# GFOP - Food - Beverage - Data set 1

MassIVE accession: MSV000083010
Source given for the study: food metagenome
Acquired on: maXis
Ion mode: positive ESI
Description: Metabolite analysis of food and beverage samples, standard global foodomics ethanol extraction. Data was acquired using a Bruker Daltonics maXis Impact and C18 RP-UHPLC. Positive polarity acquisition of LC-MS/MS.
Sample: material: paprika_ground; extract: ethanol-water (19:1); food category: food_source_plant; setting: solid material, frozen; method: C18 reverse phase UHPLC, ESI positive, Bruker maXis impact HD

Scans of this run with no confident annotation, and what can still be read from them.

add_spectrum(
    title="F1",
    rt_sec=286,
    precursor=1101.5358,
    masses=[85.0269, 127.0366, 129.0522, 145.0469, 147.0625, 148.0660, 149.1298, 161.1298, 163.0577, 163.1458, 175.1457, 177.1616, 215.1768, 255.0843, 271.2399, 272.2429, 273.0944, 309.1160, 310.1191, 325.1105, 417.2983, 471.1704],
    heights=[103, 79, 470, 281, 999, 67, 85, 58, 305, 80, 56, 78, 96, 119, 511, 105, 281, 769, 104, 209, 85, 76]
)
[M+H]+ of C50H84O26; a weak lead is C=CC(C)(CCC=C(C)CCC=C(C)CCC=C(C)COC1OC(COC2OC(C)C(O)C(O)C2O)C(O)C(O)C1OC1OC(CO)C(O)C(O)C1O)OC1OC(CO)C(OC2OC(CO)C(O)C(O)C2O)C(O)C1O or something close to it. Likely class: Prenol lipids.
Annotated peaks: 85.0269 = C4H5O2+ | 127.0366 = C6H7O3+ | 129.0522 = C6H9O3+ | 145.0469 = C6H9O4+ | 147.0625 = C6H11O4+ | 149.1298 = C11H17+ | 161.1298 = C12H17+ | 163.0577 = C6H11O5+ | 163.1458 = C12H19+ | 175.1457 = C13H19+ | 177.1616 = C13H21+ | 215.1768 = C16H23+ | 255.0843 = C12H15O6+ | 271.2399 = C20H31+ | 273.0944 = C12H17O7+ | 309.1160 = C12H21O9+ | 325.1105 = C12H21O10+ | 417.2983 = C26H41O4+
Candidates for C50H84O26 [M+H]+, with the chance of each: C=CC(C)(CCC=C(C)CCC=C(C)CCC=C(C)COC1OC(COC2OC(C)C(O)C(O)C2O)C(O)C(O)C1OC1OC(CO)C(O)C(O)C1O)OC1OC(CO)C(O)C(O)C1OC1OC(CO)C(O)C(O)C1O, p=20% | Capsianoside III, C=CC(C)(CCC=C(C)CCC=C(C)CCC=C(C)COC1OC(CO)C(O)C(O)C1OC1OC(COC2OC(C)C(O)C(O)C2O)C(O)C(O)C1O)OC1OC(CO)C(O)C(O)C1OC1OC(CO)C(O)C(O)C1O, p=17% | C=CC(C)(CCC=C(C)CCC=C(C)CCC=C(C)COC1OC(COC2OC(C)C(O)C(O)C2O)C(O)C(O)C1OC1OC(CO)C(O)C(O)C1O)OC1OC(CO)C(OC2OC(CO)C(O)C(O)C2O)C(O)C1O, p=5% | C=CC(C)(CCC=C(C)CCC=C(C)C(O)CC=C(C)COC1OC(COC2OC(C)C(O)C(O)C2O)C(OC2OC(C)C(O)C(O)C2O)C(O)C1O)OC1OC(CO)C(O)C(O)C1OC1OC(CO)C(O)C(O)C1O, p=4% | something else, p=54%

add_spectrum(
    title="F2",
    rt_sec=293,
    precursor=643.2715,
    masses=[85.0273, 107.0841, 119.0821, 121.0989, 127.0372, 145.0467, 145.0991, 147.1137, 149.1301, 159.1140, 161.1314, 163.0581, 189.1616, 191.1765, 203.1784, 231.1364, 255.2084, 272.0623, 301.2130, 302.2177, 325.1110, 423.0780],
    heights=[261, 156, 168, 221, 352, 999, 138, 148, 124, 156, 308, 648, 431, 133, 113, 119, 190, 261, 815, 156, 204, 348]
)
Best ion formula, uncertain: C32H44NaO12+. Another ion of the same compound would help confirm this.
Annotated peaks: 85.0273 = C4H5O2+ | 107.0841 = C8H11+ | 127.0372 = C6H7O3+ | 145.0991 = C11H13+ | 161.1314 = C12H17+ | 163.0581 = C6H11O5+ | 189.1616 = C14H21+ | 203.1784 = C15H23+ | 231.1364 = C15H19O2+ | 325.1110 = C12H21O10+

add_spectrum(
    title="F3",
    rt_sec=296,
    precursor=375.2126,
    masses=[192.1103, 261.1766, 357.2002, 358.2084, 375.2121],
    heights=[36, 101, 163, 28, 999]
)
Best ion formula, uncertain: C20H32NaO5+.
Annotated peaks: 357.2002 = C20H30NaO4+ (H2O lost) | 375.2121 = precursor
Candidates for C20H32O5 [M+Na]+, with the chance of each: Prostaglandin E2, CCCCCC(O)C=CC1C(O)CC(=O)C1CC=CCCCC(=O)O, p=38% | PGI2, CCCCCC(O)C=CC1C(O)CC2OC(=CCCCC(=O)O)CC21, p=6% | PGD2 (LMFA03010004), CCCCCC(O)C=CC1C(=O)CC(O)C1CC=CCCCC(=O)O, p=4% | something else, p=52%

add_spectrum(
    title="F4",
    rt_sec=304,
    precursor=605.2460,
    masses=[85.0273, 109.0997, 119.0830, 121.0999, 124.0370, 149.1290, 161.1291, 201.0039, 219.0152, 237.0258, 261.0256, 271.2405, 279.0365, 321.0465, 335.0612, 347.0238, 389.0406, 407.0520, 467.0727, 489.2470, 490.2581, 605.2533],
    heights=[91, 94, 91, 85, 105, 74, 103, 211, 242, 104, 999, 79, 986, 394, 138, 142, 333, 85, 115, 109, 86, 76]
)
Best ion formula, uncertain: C28H42N2NaO9S+. Another ion of the same compound would help confirm this.
Annotated peaks: 85.0273 = C4H5O2+ | 109.0997 = C8H13+ | 121.0999 = C9H13+ | 389.0406 = C15H14N2NaO7S+ | 407.0520 = C15H16N2NaO8S+

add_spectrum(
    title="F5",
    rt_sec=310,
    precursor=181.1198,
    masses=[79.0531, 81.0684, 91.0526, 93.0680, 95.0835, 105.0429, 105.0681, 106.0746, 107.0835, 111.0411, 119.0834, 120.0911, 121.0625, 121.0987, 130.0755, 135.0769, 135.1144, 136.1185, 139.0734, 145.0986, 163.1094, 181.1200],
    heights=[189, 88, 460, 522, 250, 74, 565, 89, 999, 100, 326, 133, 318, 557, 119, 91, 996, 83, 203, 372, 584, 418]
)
Composition C11H17O2+; not identified further. A better scan would help confirm this.
Annotated peaks: 79.0531 = C6H7+ | 81.0684 = C6H9+ | 91.0526 = C7H7+ (C4H10O2 lost) | 93.0680 = C7H9+ (C4H8O2 lost) | 95.0835 = C7H11+ (C4H6O2 lost) | 105.0681 = C8H9+ (C3H8O2 lost) | 107.0835 = C8H11+ (C3H6O2 lost) | 111.0411 = C6H7O2+ (C5H10 lost) | 119.0834 = C9H11+ (C2H6O2 lost) | 121.0625 = C8H9O+ (C3H8O lost) | 121.0987 = C9H13+ (C2H4O2 lost) | 135.1144 = C10H15+ (CH2O2 lost) | 139.0734 = C8H11O2+ (C3H6 lost) | 145.0986 = C11H13+ (2 H2O lost) | 163.1094 = C11H15O+ (H2O lost) | 181.1200 = precursor

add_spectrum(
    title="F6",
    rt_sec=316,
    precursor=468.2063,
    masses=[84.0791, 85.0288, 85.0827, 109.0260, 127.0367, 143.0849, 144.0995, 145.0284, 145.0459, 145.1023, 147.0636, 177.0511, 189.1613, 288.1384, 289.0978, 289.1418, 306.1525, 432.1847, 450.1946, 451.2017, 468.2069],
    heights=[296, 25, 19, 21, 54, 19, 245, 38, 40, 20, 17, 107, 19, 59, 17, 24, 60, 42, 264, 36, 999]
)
Best ion formula, uncertain: C19H34NO12+.
Annotated peaks: 84.0791 = C5H10N+ | 85.0288 = C4H5O2+ | 109.0260 = C6H5O2+ | 127.0367 = C6H7O3+ | 143.0849 = C11H11+ | 144.0995 = C7H14NO2+ | 145.0284 = C9H5O2+ | 147.0636 = C6H11O4+ | 177.0511 = C10H9O3+ | 189.1613 = C14H21+ | 288.1384 = C13H22NO6+ | 306.1525 = C13H24NO7+ | 432.1847 = C19H30NO10+ (2 H2O lost) | 450.1946 = C19H32NO11+ (H2O lost) | 468.2069 = precursor

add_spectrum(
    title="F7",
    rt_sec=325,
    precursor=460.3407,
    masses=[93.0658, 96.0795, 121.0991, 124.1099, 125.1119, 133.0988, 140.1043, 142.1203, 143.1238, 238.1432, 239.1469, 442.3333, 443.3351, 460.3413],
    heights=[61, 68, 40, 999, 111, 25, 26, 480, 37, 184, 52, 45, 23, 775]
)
Composition C28H46NO4+; not identified further. A better scan would help confirm this.
Annotated peaks: 96.0795 = C6H10N+ | 121.0991 = C9H13+ | 124.1099 = C8H14N+ | 142.1203 = C8H16NO+ | 238.1432 = C13H20NO3+ | 460.3413 = precursor

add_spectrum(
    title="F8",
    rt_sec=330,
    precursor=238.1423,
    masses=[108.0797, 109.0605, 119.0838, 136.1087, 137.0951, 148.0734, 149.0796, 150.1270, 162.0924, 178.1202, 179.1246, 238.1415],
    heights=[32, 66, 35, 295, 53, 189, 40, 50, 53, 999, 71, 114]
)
Likely formula C13H19NO3 ([M+H]+, ion C13H20NO3+).
Annotated peaks: 137.0951 = C9H13O+ | 148.0734 = C9H10NO+ (C4H10O2 lost) | 150.1270 = C10H16N+ (C3H4O3 lost) | 178.1202 = C11H16NO+ (C2H4O2 lost) | 238.1415 = precursor

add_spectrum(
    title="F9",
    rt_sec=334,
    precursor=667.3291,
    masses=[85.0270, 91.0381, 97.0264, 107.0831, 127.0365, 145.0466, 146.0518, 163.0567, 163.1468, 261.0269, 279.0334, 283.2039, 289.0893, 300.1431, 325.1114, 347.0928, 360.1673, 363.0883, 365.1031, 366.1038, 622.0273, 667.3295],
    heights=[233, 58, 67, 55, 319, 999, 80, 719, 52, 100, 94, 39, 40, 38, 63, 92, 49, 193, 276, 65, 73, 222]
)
Likely formula C32H52O13 ([M+Na]+, ion C32H52NaO13+). A better scan would help confirm this.
Annotated peaks: 85.0270 = C4H5O2+ | 91.0381 = C3H7O3+ | 163.0567 = C6H11O5+ | 163.1468 = C12H19+ | 279.0334 = C9H11O10+ | 325.1114 = C12H21O10+ | 667.3295 = precursor

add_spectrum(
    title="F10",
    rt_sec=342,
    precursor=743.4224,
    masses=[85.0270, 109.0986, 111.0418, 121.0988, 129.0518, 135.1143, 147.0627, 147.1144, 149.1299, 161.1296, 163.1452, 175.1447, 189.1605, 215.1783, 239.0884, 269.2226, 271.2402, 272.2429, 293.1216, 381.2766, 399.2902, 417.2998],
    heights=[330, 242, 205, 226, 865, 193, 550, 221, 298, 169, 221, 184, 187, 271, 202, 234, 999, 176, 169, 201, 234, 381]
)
Likely formula C38H62O14 ([M+H]+, ion C38H63O14+). Likely class: Prenol lipids.
Annotated peaks: 85.0270 = C4H5O2+ | 109.0986 = C8H13+ | 111.0418 = C6H7O2+ | 121.0988 = C9H13+ | 129.0518 = C6H9O3+ | 135.1143 = C10H15+ | 147.0627 = C6H11O4+ | 147.1144 = C11H15+ | 149.1299 = C11H17+ | 161.1296 = C12H17+ | 163.1452 = C12H19+ | 175.1447 = C13H19+ | 189.1605 = C14H21+ | 215.1783 = C16H23+ | 239.0884 = C12H15O5+ | 269.2226 = C20H29+ | 271.2402 = C20H31+ | 293.1216 = C12H21O8+ | 417.2998 = C26H41O4+

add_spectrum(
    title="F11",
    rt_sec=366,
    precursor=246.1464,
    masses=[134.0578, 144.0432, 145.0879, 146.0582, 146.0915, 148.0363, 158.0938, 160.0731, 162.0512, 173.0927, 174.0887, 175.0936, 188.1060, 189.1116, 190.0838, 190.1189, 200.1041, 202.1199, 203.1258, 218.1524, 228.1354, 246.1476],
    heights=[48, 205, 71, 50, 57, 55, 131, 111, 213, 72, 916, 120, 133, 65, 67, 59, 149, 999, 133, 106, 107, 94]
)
Likely formula C15H19NO2 ([M+H]+, ion C15H20NO2+).
Annotated peaks: 134.0578 = C8H8NO+ | 144.0432 = C9H6NO+ | 146.0582 = C9H8NO+ | 148.0363 = C8H6NO2+ (C7H14 lost) | 158.0938 = C11H12N+ (C4H8O2 lost) | 160.0731 = C10H10NO+ (C5H10O lost) | 173.0927 = C12H13O+ (C3H7NO lost) | 174.0887 = C11H12NO+ (C4H8O lost) | 188.1060 = C12H14NO+ (C3H6O lost) | 190.0838 = C11H12NO2+ (C4H8 lost) | 190.1189 = C12H16NO+ (C3H4O lost) | 200.1041 = C13H14NO+ (C2H6O lost) | 202.1199 = C13H16NO+ (C2H4O lost) | 218.1524 = C14H20NO+ (CO lost) | 228.1354 = C15H18NO+ (H2O lost) | 246.1476 = precursor

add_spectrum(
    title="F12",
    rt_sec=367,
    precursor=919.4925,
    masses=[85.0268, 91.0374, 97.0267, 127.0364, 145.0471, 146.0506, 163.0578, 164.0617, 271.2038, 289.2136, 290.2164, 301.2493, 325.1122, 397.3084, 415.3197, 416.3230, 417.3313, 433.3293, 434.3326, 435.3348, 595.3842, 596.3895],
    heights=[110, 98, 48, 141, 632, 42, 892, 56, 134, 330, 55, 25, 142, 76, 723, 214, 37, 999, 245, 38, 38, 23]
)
Best ion formula, uncertain: C45H75O19+. Another ion of the same compound would help confirm this.
Annotated peaks: 85.0268 = C4H5O2+ | 91.0374 = C3H7O3+ | 97.0267 = C5H5O2+ | 127.0364 = C6H7O3+ | 145.0471 = C6H9O4+ | 163.0578 = C6H11O5+ | 271.2038 = C19H27O+ | 289.2136 = C19H29O2+ | 325.1122 = C12H21O10+ | 397.3084 = C27H41O2+ | 415.3197 = C27H43O3+ | 433.3293 = C27H45O4+

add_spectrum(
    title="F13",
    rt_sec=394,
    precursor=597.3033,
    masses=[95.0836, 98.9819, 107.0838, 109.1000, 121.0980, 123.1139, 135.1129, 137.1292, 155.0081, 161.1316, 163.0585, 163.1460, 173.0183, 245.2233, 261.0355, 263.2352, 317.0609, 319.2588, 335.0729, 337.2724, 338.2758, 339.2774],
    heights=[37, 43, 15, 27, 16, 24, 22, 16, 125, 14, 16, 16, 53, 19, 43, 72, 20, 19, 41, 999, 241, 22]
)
Tentatively the lipid LPI 18:2 (C27H49O12P, [M+H]+).
Annotated peaks: 98.9819 = H4O4P+ | 155.0081 = C3H8O5P+ | 173.0183 = C3H10O6P+ | 263.2352 = C18H31O+ | 335.0729 = C9H20O11P+ | 337.2724 = C21H37O3+

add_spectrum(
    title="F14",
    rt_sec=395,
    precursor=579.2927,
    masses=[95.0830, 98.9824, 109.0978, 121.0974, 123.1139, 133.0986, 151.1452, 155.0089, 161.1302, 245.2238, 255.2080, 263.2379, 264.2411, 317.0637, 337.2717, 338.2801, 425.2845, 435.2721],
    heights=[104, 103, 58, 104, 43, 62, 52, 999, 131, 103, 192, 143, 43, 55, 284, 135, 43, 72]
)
Best ion formula, uncertain: C27H48O11P+. Likely class: Glycerophospholipids.
Annotated peaks: 95.0830 = C7H11+ | 98.9824 = H4O4P+ | 123.1139 = C9H15+ | 133.0986 = C10H13+ | 151.1452 = C11H19+ | 155.0089 = C3H8O5P+ | 161.1302 = C12H17+ | 245.2238 = C18H29+ | 255.2080 = C19H27+ | 317.0637 = C16H13O7+ | 337.2717 = C21H37O3+ | 425.2845 = C24H41O6+ | 435.2721 = C25H39O6+

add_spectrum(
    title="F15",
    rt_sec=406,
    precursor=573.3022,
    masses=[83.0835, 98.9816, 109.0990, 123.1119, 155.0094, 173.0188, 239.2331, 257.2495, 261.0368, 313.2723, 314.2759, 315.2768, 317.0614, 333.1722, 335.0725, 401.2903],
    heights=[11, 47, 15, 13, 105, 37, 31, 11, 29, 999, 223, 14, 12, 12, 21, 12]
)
Probably LPI 16:0, C25H49O12P, as [M+H]+.
Annotated peaks: 98.9816 = H4O4P+ | 313.2723 = C19H37O3+
